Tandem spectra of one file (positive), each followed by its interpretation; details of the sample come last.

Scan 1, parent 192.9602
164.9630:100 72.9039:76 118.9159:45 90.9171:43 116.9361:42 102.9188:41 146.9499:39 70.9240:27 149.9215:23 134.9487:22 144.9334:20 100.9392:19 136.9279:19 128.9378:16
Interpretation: Likely inorganic or metal-containing ion. (p = 0.80). Retention time: 9.5 min.

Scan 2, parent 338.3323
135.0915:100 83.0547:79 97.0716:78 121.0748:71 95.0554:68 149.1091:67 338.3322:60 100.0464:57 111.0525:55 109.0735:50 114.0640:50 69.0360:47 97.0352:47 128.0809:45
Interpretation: Low-mass fragments fit 135.0915 C8H11N2+. Formula: undetermined. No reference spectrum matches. Retention time: 6.8 min.

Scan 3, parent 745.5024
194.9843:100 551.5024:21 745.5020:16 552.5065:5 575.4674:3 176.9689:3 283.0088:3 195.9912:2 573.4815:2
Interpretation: Ion formula probably C38H75NaO10P+. This ion alone may not settle the call. (p = 0.53). Retention time: 6.6 min.

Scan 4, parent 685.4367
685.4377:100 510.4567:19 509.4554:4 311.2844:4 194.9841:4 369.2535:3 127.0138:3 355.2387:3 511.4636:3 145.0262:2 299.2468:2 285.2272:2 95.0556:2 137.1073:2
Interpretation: Ion formula probably C37H67O7P2+. A better scan would help confirm this. (p = 0.87). Retention time: 7.0 min.
Fragment ions: 685.4377 = C37H67O7P2+ precursor; 509.4554 = C32H61O4+; 355.2387 = C20H36O3P+

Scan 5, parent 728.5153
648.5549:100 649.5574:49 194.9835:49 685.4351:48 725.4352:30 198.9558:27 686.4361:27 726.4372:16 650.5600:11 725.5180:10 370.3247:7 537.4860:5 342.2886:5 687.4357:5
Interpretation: Formula candidates: C40H76NO6P2+ (score 0.20, explains 40%). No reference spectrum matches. Retention time: 7.7 min.

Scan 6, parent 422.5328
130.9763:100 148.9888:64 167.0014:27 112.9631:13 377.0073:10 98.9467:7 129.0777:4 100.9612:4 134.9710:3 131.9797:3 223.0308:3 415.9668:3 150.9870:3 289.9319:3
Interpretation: Likely inorganic or metal-containing ion. (p = 0.80). Retention time: 9.7 min.

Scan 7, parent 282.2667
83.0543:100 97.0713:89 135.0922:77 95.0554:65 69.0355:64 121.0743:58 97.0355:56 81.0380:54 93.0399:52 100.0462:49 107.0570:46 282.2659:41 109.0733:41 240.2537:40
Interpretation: Formula: undetermined. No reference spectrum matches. Retention time: 6.0 min.

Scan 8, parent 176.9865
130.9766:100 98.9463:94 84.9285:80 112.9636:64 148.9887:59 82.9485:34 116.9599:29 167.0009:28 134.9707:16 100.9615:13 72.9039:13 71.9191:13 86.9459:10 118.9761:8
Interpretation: Likely inorganic or metal-containing ion. (p = 0.80). Retention time: 9.6 min.

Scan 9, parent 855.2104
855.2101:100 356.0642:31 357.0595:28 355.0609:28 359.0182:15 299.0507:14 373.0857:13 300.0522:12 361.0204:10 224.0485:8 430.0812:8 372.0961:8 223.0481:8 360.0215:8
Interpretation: Ion formula probably C42H40NaO18+. A better scan would help confirm this. Retention time: 7.7 min.

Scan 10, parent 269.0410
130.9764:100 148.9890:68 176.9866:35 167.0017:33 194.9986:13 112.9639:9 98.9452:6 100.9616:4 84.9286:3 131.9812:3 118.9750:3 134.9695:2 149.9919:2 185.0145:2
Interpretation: Likely inorganic or metal-containing ion. (p = 0.80). Retention time: 9.6 min.

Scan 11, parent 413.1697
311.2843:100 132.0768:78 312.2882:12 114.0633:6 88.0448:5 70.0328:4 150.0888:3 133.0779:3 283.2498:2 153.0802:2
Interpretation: Ion formula probably C20H26N2NaO6+. This ion alone may not settle the call. Much of the strong signal is not assigned to this ion. Retention time: 5.7 min.

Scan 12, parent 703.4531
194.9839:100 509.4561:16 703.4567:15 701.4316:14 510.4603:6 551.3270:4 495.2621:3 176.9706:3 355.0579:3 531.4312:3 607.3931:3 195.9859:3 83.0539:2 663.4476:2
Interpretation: Ion formula probably C35H69NaO10P+. Retention time: 7.4 min.
Fragment ions: 703.4567 = C35H69NaO10P+ precursor; 509.4561 = C32H61O4+

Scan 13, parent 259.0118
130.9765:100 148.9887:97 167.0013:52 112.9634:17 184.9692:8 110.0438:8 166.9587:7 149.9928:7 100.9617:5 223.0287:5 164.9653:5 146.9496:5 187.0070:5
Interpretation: Likely inorganic or metal-containing ion. A better scan would help confirm this. (p = 0.51). Retention time: 9.9 min.

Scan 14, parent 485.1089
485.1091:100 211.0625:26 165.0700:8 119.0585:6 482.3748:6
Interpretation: Likely siloxane background ion. A better scan would help confirm this. (p = 0.93). Retention time: 5.8 min.

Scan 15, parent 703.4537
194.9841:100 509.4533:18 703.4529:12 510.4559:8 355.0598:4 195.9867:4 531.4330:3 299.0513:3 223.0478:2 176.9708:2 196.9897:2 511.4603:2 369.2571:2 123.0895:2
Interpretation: Ion formula probably C35H69NaO10P+. Retention time: 6.8 min.
Fragment ions: 703.4529 = C35H69NaO10P+ precursor; 509.4533 = C30H62NaO4+

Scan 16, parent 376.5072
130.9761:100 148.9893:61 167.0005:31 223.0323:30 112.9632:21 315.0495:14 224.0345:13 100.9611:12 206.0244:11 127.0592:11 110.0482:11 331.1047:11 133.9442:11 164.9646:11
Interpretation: Likely inorganic or metal-containing ion. A better scan would help confirm this. (p = 0.78). Retention time: 9.7 min.

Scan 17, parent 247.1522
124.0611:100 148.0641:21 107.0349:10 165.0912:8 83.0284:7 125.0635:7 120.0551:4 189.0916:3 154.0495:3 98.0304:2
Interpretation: Formula: undetermined. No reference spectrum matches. Retention time: 6.8 min.

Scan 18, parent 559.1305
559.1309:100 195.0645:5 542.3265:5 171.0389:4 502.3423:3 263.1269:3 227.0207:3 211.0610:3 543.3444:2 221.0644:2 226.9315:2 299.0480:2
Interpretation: Ion formula probably C26H25ClN6NaO3S+. A better scan would help confirm this. (p = 0.69). Retention time: 6.2 min.
Fragment ions: 559.1309 = C26H25ClN6NaO3S+ precursor; 221.0644 = C7H10N4NaO3+
Candidates for C26H25ClN6O3S [M+Na]+, with the chance of each: 0.08 N#CCCN(C1CCCC1)S(=O)(=O)c1ccc(Nc2ncc3c(n2)-c2ccc(Cl)cc2NC(=O)C3)cc1; 0.03 [C-]#[N+]CCN(C1CCCC1)S(=O)(=O)c1ccc(Nc2ncc3c(n2)-c2ccc(Cl)cc2NC(=O)C3)cc1; 0.89 other

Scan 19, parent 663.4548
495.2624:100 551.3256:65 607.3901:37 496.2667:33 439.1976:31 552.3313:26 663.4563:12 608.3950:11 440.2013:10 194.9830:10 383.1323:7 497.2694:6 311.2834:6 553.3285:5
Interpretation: Composition C42H64O4P+; not identified further. A better scan would help confirm this. Retention time: 8.3 min.

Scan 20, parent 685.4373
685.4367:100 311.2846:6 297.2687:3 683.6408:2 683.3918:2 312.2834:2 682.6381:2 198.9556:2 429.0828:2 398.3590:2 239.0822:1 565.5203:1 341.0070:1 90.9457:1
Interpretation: Composition C42H63NaO4P+; not identified further. This ion alone may not settle the call. Retention time: 8.9 min.

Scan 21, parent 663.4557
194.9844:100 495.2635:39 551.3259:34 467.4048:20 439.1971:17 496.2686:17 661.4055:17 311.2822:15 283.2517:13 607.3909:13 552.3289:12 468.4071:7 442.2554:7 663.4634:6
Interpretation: [M+H]+ of C42H63O4P; a weak lead is Tris(2,4-di-tert-butylphenyl)phosphate, CC(C)(C)c1ccc(OP(=O)(Oc2ccc(C(C)(C)C)cc2C(C)(C)C)Oc2ccc(C(C)(C)C)cc2C(C)(C)C)c(C(C)(C)C)c1 or something close to it. Retention time: 7.4 min.

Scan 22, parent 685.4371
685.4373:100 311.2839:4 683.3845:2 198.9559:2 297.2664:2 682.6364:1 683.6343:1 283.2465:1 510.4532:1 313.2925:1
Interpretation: Composition C42H63NaO4P+; not identified further. This ion alone may not settle the call. Retention time: 8.2 min.

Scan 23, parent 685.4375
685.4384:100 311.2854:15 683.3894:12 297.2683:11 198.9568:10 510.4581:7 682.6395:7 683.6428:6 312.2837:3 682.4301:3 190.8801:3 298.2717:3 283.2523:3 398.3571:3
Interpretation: Composition C42H63NaO4P+; not identified further. This ion alone may not settle the call. Retention time: 7.9 min.

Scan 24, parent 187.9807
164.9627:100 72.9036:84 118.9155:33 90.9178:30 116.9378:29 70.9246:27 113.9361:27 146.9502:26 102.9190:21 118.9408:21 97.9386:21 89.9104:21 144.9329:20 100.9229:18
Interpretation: Likely inorganic or metal-containing ion. (p = 0.80). Retention time: 9.5 min.

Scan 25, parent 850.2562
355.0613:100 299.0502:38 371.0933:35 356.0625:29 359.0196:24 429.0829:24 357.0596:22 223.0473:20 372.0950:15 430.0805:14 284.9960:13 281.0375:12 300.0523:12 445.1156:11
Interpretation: Ion formula probably C42H44NO18+. This ion alone may not settle the call. (p = 0.75). Retention time: 7.6 min.
Fragment ions: 445.1156 = C25H19NO7+•; 429.0829 = C21H17O10+; 357.0596 = C18H13O8+; 284.9960 = C6H7NO12+•; 281.0375 = C8H11NO10+•; 223.0473 = C10H9NO5+•

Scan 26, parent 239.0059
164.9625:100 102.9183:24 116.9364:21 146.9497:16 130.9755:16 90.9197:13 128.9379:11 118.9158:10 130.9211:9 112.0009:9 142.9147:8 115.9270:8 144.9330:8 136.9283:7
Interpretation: Likely inorganic or metal-containing ion. (p = 0.80). Retention time: 9.9 min.

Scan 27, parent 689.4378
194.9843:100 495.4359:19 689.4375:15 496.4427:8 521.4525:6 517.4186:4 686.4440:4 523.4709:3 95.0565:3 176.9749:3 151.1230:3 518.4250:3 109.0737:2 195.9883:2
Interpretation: Ion formula probably C34H67NaO10P+. (p = 0.64). Retention time: 6.4 min.
Fragment ions: 689.4375 = C34H67NaO10P+ precursor; 521.4525 = C31H62NaO4+

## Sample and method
Source given for the study: Skin microbe isolates
Acquired on: impact HD
Preparation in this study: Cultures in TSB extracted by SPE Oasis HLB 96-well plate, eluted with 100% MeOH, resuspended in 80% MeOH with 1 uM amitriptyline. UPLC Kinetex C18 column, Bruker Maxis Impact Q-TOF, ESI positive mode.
Setting: human skin isolate
Material: culture extract of skin isolate
Extract: SPE HLB, 100% MeOH elution
Medium: TSB
Title: Human Skin Microbiome Isolates
Tags: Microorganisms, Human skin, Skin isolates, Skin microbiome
